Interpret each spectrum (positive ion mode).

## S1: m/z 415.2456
55.0545 83 C4H7+
57.0701 82 C4H9+
73.0647 100 C4H9O+
83.0854 58 C6H11+
97.1011 30 C7H13+
98.9840 42 H4O4P+
101.0960 88 C6H13O+
124.9997 69 C2H6O4P+
125.0959 41 C8H13O+
143.0102 67 C2H8O5P+
189.1121 30 C9H17O4+
199.0729 87 C6H16O5P+
225.0884 83 C8H18O5P+ (C10H22O3 lost)
227.1274 17 C12H19O4+ (C6H21O4P lost)
243.0989 64 C8H20O6P+ (C10H20O2 lost)
299.1615 25 C12H28O6P+ (C6H12O2 lost)
315.1565 28 C12H28O7P+ (C6H12O lost)
415.2458 54 C18H40O8P+ precursor
Result: Likely formula C18H39O8P ([M+H]+, ion C18H40O8P+). Retention 5.3 min.
Chance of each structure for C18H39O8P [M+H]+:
bis(2-butoxyethyl) 2-(3-hydroxybutoxy)ethyl phosphate, CCCCOCCOP(=O)(OCCOCCCC)OCCOCCC(C)O, p=0.24
bis(2-butoxyethyl) 2-(4-hydroxybutoxy)ethyl phosphate, CCCCOCCOP(=O)(OCCOCCCC)OCCOCCCCO, p=0.03
bis(2-butoxyethyl) 2-(2-hydroxybutoxy)ethyl phosphate, CCCCOCCOP(=O)(OCCOCCCC)OCCOCC(O)CC (in silico), p=0.03
none of these, p=0.70

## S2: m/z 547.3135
83.0854 64 C6H11+
97.1011 56 C7H13+
111.0803 37 C7H11O+
125.0960 99 C8H13O+
143.0701 42 C7H11O3+
175.0963 57 C8H15O4+
189.1119 100 C9H17O4+
213.1119 59 C11H17O4+
227.1275 99 C12H19O4+
245.1380 54 C12H21O5+
341.1953 39 C18H29O6+
355.2111 29 C19H31O6+ (C8H16O5 lost)
359.2060 36 C18H31O7+ (C9H16O4 lost)
369.2276 32 C20H33O6+ (C7H14O5 lost)
387.1998 26 C19H31O8+ (C8H16O3 lost)
387.2383 27 C20H35O7+ (C7H12O4 lost)
511.2891 41 C27H43O9+ (2 H2O lost)
529.3001 38 C27H45O10+ (H2O lost)
Result: Best ion formula, uncertain: C27H47O11+. Retention 5.3 min.

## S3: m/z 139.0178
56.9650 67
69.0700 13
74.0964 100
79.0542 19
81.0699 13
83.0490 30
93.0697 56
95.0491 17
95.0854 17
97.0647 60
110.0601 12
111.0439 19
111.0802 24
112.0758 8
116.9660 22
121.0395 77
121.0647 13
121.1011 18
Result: Formula: undetermined. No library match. Retention 5.3 min.

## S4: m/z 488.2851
59.0493 10 C3H7O+
81.0698 12 C6H9+
93.0700 12 C7H9+
95.0855 14 C7H11+
97.1011 13 C7H13+
99.0439 13 C5H7O2+
107.0855 18 C8H11+
109.1012 11 C8H13+
121.1012 10 C9H13+
125.0959 26 C8H13O+
133.1009 10 C10H13+
135.1162 11 C10H15+
163.1115 24 C11H15O+
189.1119 18 C9H17O4+
227.1273 100 C12H19O4+
245.1376 31 C12H21O5+
283.1534 11 C15H23O5+
453.2471 46 C24H37O8+ (H2O + NH3 lost)
Result: Likely formula C24H38O9 ([M+NH4]+, ion C24H42NO9+). This ion alone may not settle the call. Retention 5.3 min.

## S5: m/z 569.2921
59.0494 2 C3H7O+
83.0855 3 C6H11+
97.1011 4 C7H13+
107.0855 2 C8H11+
125.0959 7 C8H13O+
183.0627 3 C7H12NaO4+
183.0992 3 C8H16NaO3+
189.1118 4 C9H17O4+
211.0940 6 C9H16NaO4+
213.1116 3 C11H17O4+
227.1274 7 C12H19O4+
245.1368 3
381.1877 13 C18H30NaO7+ (C9H16O4 lost)
395.2029 6 C19H32NaO7+ (C8H14O4 lost)
409.1794 4
409.2267 5
437.2128 2 C21H34NaO8+ (C6H12O3 lost)
569.2901 100 C27H46NaO11+ precursor
Result: Best ion formula, uncertain: C27H46NaO11+. Retention 5.3 min.

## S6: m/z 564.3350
83.0854 32 C6H11+
97.1011 39 C7H13+
125.0960 87 C8H13O+
143.0702 33 C7H11O3+
175.0964 28 C8H15O4+
189.1121 89 C9H17O4+
199.0963 23 C10H15O4+
213.1118 31 C11H17O4+
227.1275 100 C12H19O4+
245.1381 63 C12H21O5+
341.1951 39 C18H29O6+
359.2059 40 C18H31O7+
369.2269 37 C20H33O6+ (C7H17NO5 lost)
387.2001 29 C19H31O8+ (C8H19NO3 lost)
387.2389 35
447.2722 33 C26H39O6+ (CH11NO5 lost)
511.2888 38 C27H43O9+ (2 H2O + NH3 lost)
529.3004 46 C27H45O10+ (H2O + NH3 lost)
Result: Best ion formula, uncertain: C27H50NO11+. Retention 5.3 min.

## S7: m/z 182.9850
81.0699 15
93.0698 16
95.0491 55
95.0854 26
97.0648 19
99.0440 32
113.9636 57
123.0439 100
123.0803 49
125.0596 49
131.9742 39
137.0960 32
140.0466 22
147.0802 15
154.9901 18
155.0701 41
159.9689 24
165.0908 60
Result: Probably not a sample metabolite as such: iron adduct ion, FeC5H7N2O2+. This scan alone may not settle the call. Retention 5.3 min.

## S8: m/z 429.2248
57.0701 10 C4H9+
71.0491 10 C4H7O+
83.0854 9 C6H11+
87.0440 8 C4H7O2+
93.0698 9 C7H9+
95.0854 8 C7H11+
97.1010 8 C7H13+
99.0440 10 C5H7O2+
107.0854 11 C8H11+
115.0752 100 C6H11O2+
124.9997 8 C2H6O4P+
125.0959 15 C8H13O+
143.1062 9 C8H15O2+
163.1117 8 C11H15O+
223.1324 9 C13H19O3+
225.0882 16 C8H18O5P+
330.3151 12
333.2410 11
Result: Tentatively 4-[2-[bis(2-butoxyethoxy)phosphoryloxy]ethoxy]butanoic acid, CCCCOCCOP(=O)(OCCOCCCC)OCCOCCCC(=O)O or a related isomer (C18H37O9P, [M+H]+). Retention 5.3 min.
Chance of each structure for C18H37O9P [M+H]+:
4-[2-[bis(2-butoxyethoxy)phosphoryloxy]ethoxy]butanoic acid, CCCCOCCOP(=O)(OCCOCCCC)OCCOCCCC(=O)O, p=0.40
none of these, p=0.60

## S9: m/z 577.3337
59.0493 16 C3H7O+
83.0491 7 C5H7O+
83.0853 6 C6H11+
97.1011 6 C7H13+
99.0440 7 C5H7O2+
107.0852 7 C8H11+
111.0438 6 C6H7O2+
123.0802 8 C8H11O+
125.0959 14 C8H13O+
155.0701 26 C8H11O3+
173.0808 31 C8H13O4+
217.1062 12 C10H17O5+
227.1274 12 C12H19O4+
435.2357 6
461.2481 11
519.2911 8 C27H44NaO8+ (C3H6O lost)
561.2518 23
577.3345 100 C30H50NaO9+ precursor
Result: Likely formula C30H50O9 ([M+Na]+, ion C30H50NaO9+). This scan alone may not settle the call. Retention 5.3 min.

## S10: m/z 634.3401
83.0853 7 C6H11+
89.0596 7 C4H9O2+
97.1011 17 C7H13+
107.0854 7 C8H11+
111.0805 7 C7H11O+
125.0959 34 C8H13O+
139.0752 47 C8H11O2+
167.0701 41 C9H11O3+
171.1013 7 C9H15O3+
189.1120 39 C9H17O4+
227.1275 100 C12H19O4+
245.1379 17 C12H21O5+
397.2213 20 C21H33O7+
411.2006 44 C21H31O8+
415.2321 38 C21H35O8+
429.2112 19 C21H33O9+
563.2815 8
581.2943 28 C30H45O11+ (2 H2O + NH3 lost)
Result: Best ion formula, uncertain: C30H52NO13+. Retention 5.3 min.

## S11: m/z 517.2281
55.0537 4
83.0490 5 C5H7O+
83.0845 3
95.0853 2
97.1010 2
99.0440 2
101.0597 4
111.0439 12 C6H7O2+
111.0804 2
125.0960 3
127.0752 3
129.0545 6 C6H9O3+
155.0701 41 C8H11O3+
173.0807 100 C8H13O4+
174.0842 4
217.1065 4 C10H17O5+
345.1548 4
459.2731 2
Result: Likely formula C24H36O12 ([M+H]+, ion C24H37O12+). Retention 5.3 min.
Chance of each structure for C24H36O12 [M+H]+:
O=C1CCCCC(=O)OCCOC(=O)CCCCC(=O)OCCOC(=O)CCCCC(=O)OCCO1 (in silico), p=0.20
none of these, p=0.80

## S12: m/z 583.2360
55.0544 2 C4H7+
59.0494 2 C3H7O+
81.0697 2 C6H9+
83.0854 3 C6H11+
89.0595 2 C4H9O2+
95.0853 2 C7H11+
97.1010 3 C7H13+
107.0854 2 C8H11+
123.0414 15 C5H8NaO2+
123.0799 2 C8H11O+
125.0959 6 C8H13O+
167.0687 3
189.1119 3 C9H17O4+
227.1270 3 C12H19O4+
251.1249 3 C12H20NaO4+
385.1469 2 C16H26NaO9+ (C10H14O4 lost)
411.1613 2 C18H28NaO9+ (C8H12O4 lost)
583.2327 100 C26H40NaO13+ precursor
Result: Likely formula C26H40O13 ([M+Na]+, ion C26H40NaO13+). This ion alone may not settle the call. Retention 5.3 min.

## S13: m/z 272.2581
57.0701 4 C4H9+
58.0654 10 C3H8N+
71.0855 3 C5H11+
85.1011 2 C6H13+ (C10H21NO2 lost)
104.0705 20 C4H10NO2+ (C12H24 lost)
254.2477 1 C16H32NO+ (H2O lost)
272.2581 100 C16H34NO2+ precursor
Result: [M+H]+ of C16H33NO2; probably 2-(Dodecyldimethylammonio)acetate, CCCCCCCCCCCC[N+](C)(C)CC(=O)[O-] or a near isomer. Likely class: Carboxylic acids and derivatives. Retention 5.4 min.
Chance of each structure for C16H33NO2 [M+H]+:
2-(Dodecyldimethylammonio)acetate, CCCCCCCCCCCC[N+](C)(C)CC(=O)[O-], p=0.82
none of these, p=0.18

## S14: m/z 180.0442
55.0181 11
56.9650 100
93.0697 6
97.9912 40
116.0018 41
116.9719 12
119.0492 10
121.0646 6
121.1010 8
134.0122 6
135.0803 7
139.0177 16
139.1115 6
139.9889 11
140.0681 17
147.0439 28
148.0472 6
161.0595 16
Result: Low-mass fragments fit 55.0181 C3H3O+. Formula: undetermined. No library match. Retention 5.4 min.

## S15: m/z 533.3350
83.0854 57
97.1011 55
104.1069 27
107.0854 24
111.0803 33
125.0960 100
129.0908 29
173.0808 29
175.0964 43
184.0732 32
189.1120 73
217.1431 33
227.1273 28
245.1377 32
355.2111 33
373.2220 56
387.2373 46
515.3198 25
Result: Low-mass fragments fit 173.0808 C8H13O4+, 129.0908 C7H13O2+, 125.0960 C8H13O+, 111.0803 C7H11O+, 107.0854 C8H11+, 104.1069 C5H14NO+, 97.1011 C7H13+, 83.0854 C6H11+. Candidate ion formulas, none certain: C26H50N2O7P+ (96% of fragment height). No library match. Retention 5.4 min.

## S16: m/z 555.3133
55.0545 4 C4H7+
59.0494 8 C3H7O+
83.0854 8 C6H11+
89.0596 7 C4H9O2+
95.0854 7 C7H11+
97.1011 11 C7H13+
107.0856 7 C8H11+
109.1012 4 C8H13+
125.0960 18 C8H13O+
153.0907 4 C9H13O2+
183.0996 4 C8H16NaO3+
189.1122 10 C9H17O4+
227.1273 12 C12H19O4+
367.2095 10 C18H32NaO6+ (C9H16O4 lost)
381.2249 5 C19H34NaO6+ (C8H14O4 lost)
395.2034 12 C19H32NaO7+ (C8H16O3 lost)
409.2196 6 C20H34NaO7+ (C7H14O3 lost)
555.3132 100 C27H48NaO10+ precursor
Result: Best ion formula, uncertain: C27H48NaO10+. Retention 5.4 min.

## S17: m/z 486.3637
57.0701 44 C4H9+
73.0648 6 C4H9O+
87.0440 6 C4H7O2+
89.0596 100 C4H9O2+
95.0853 7 C7H11+
97.1012 6 C7H13+
99.1169 6 C7H15+
107.0857 8 C8H11+
109.1011 6 C8H13+
117.0910 8 C6H13O2+
125.0957 8 C8H13O+
133.0858 57 C6H13O3+
143.1429 6 C9H19O+
177.1120 16 C8H17O4+
187.1691 13 C11H23O2+
231.1953 7 C13H27O3+
371.2251 7
469.3365 20 C23H49O9+ (NH3 lost)
Result: Likely formula C23H48O9 ([M+NH4]+, ion C23H52NO9+). This scan alone may not settle the call. Retention 5.4 min.
Chance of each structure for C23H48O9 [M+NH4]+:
CCCCCCCOCCOCCOCCOCCOCCOCCOCCOCCO, p=0.38
none of these, p=0.62

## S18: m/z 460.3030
55.0546 28 C4H7+
57.0702 32 C4H9+
71.0492 15 C4H7O+
81.0698 11 C6H9+
83.0854 22 C6H11+
98.9841 18 H4O4P+
101.0962 39 C6H13O+
143.0103 50 C2H8O5P+
197.0573 13 C6H14O5P+
199.0729 64 C6H16O5P+
243.0990 57 C8H20O6P+
297.1458 39
299.1614 32 C12H28O6P+ (C8H19NO2 lost)
315.1564 24 C12H28O7P+ (C8H19NO lost)
343.1881 20 C14H32O7P+ (C6H15NO lost)
397.2343 21 C18H38O7P+ (C2H9NO lost)
415.2450 100 C18H40O8P+ (C2H7N lost)
416.2474 14
Result: Likely formula C20H43O8P ([M+NH4]+, ion C20H47NO8P+). Retention 5.4 min.

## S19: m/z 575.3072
83.0854 32 C6H11+
89.0596 33 C4H9O2+
97.1011 26 C7H13+
111.0803 20 C7H11O+
125.0959 44 C8H13O+
133.0857 17 C6H13O3+
175.0964 36 C8H15O4+
189.1119 51 C9H17O4+
199.0962 15 C10H15O4+
213.1118 63 C11H17O4+
227.1274 100 C12H19O4+
369.1901 18 C19H29O7+
383.2059 23 C20H31O7+ (C8H16O5 lost)
387.2007 34 C19H31O8+ (C9H16O4 lost)
401.2164 29 C20H33O8+ (C8H14O4 lost)
539.2836 19 C28H43O10+ (2 H2O lost)
557.2951 19 C28H45O11+ (H2O lost)
575.3151 21
Result: Best ion formula, uncertain: C28H47O12+. Retention 5.4 min.

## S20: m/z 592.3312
83.0854 16 C6H11+
97.1011 18 C7H13+
111.0803 11 C7H11O+
125.0959 32 C8H13O+
143.0701 11 C7H11O3+
175.0963 22 C8H15O4+
189.1120 39 C9H17O4+
199.0964 13 C10H15O4+
213.1118 43 C11H17O4+
227.1275 100 C12H19O4+
245.1380 14 C12H21O5+
369.1899 17 C19H29O7+
383.2059 18 C20H31O7+
387.2006 36 C19H31O8+
401.2163 26 C20H33O8+ (C8H17NO4 lost)
415.2321 15 C21H35O8+ (C7H15NO4 lost)
539.2845 23 C28H43O10+ (2 H2O + NH3 lost)
557.2942 21 C28H45O11+ (H2O + NH3 lost)
Result: Best ion formula, uncertain: C28H50NO12+. Retention 5.4 min.

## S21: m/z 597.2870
83.0854 2 C6H11+
97.1012 3 C7H13+
125.0959 6 C8H13O+
143.0703 2 C7H11O3+
175.0963 1 C8H15O4+
183.0627 5 C7H12NaO4+
189.1121 4 C9H17O4+
197.0783 6 C8H14NaO4+
199.0961 2 C10H15O4+
211.0939 14 C9H16NaO4+
213.1118 3 C11H17O4+
227.1276 8 C12H19O4+
409.1820 18 C19H30NaO8+ (C9H16O4 lost)
410.1852 3
423.1968 8 C20H32NaO8+ (C8H14O4 lost)
437.2140 9 C21H34NaO8+ (C7H12O4 lost)
438.2161 1
597.2869 100 C28H46NaO12+ precursor
Result: Best ion formula, uncertain: C28H46NaO12+. Retention 5.4 min.

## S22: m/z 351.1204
67.0544 3 C5H7+
71.0855 3 C5H11+
81.0700 4 C6H9+
91.0541 4 C7H7+
93.0697 3 C7H9+
95.0855 5 C7H11+
99.0440 5 C5H7O2+
99.0805 4 C6H11O+
107.0854 5 C8H11+
109.1010 3 C8H13+
121.1009 3 C9H13+
123.0803 3 C8H11O+
125.0962 4 C8H13O+
133.1012 3 C10H13+
153.0909 3 C9H13O2+ (C10H7NaO3 lost)
291.1940 3
333.2047 4
351.1200 100 C19H20NaO5+ precursor
Result: Best ion formula, uncertain: C19H20NaO5+. Retention 5.4 min.

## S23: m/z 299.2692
57.0702 12 C4H9+
58.0653 12 C3H8N+
70.0651 19 C4H8N+
71.0604 12 C3H7N2+
74.0600 35 C3H8NO+
81.0699 7 C6H9+
86.0599 19 C4H8NO+
95.0855 12 C7H11+
99.0916 68 C5H11N2+
109.1011 8 C8H13+ (C9H22N2O2 lost)
113.0960 7 C7H13O+ (C10H22N2O lost)
117.1021 24 C5H13N2O+ (C12H22O lost)
121.1011 8 C9H13+ (C8H22N2O2 lost)
145.1010 100 C11H13+ (C6H22N2O2 lost)
146.1044 9
171.1166 7
254.2474 7 C16H32NO+ (CH3NO lost)
299.2690 61 C17H35N2O2+ precursor
Result: Best ion formula, uncertain: C17H35N2O2+. Retention 5.4 min.

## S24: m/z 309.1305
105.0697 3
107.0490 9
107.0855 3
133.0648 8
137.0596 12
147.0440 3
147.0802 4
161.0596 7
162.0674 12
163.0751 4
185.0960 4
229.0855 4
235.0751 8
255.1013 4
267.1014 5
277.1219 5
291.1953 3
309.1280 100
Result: Low-mass fragments fit 107.0855 C8H11+, 107.0490 C7H7O+, 105.0697 C8H9+. Formula: undetermined. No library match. Retention 5.4 min.

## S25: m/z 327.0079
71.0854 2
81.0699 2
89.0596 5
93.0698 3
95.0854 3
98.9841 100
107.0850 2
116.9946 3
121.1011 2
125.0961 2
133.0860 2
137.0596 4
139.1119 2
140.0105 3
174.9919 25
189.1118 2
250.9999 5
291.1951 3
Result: Best ion formula, uncertain: C9H19Cl3O4P+. Likely class: Organic phosphoric acids and derivatives. Retention 5.5 min.

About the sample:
Source given for the study: built environment
Mass spectrometer: Q Exactive
Study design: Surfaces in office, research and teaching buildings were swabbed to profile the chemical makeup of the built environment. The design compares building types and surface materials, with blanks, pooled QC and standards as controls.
Setting: research building
Method: C18 positive ESI Q Exactive Plus
Extract: 50% ethanol
Surface location: floor_Office
Material: linoleum surface swab
Dataset: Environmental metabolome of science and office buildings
